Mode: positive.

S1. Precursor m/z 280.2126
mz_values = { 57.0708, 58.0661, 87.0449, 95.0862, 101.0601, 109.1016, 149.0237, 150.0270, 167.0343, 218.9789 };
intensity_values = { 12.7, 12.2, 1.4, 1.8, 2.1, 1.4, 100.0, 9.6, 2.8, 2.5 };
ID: Low-mass fragments fit 58.0661 C3H8N+, 57.0708 C4H9+. tR 193 s.

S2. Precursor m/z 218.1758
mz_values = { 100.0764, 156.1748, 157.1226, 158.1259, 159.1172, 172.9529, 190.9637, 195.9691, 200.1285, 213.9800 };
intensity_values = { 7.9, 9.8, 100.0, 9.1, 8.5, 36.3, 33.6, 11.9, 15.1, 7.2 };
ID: Ion formula probably C11H24NO3+. tR 195 s.
Assigned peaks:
- 157.1226 C9H17O2+ loss of C2H7NO
- 156.1748 C10H22N+ loss of CH2O3

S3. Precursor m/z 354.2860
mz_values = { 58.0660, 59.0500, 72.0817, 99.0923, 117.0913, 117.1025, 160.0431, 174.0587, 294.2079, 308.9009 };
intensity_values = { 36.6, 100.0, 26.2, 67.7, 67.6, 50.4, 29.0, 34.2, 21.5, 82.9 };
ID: Ion formula probably C17H40NO6+. The call may need more than this one scan. tR 194 s.

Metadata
Organism or sample type: Mus musculus
Instrument: Q Exactive Plus
Sample metadata: treatment: acetamiprid; material: cells; strain: Neuro-2a
Dataset: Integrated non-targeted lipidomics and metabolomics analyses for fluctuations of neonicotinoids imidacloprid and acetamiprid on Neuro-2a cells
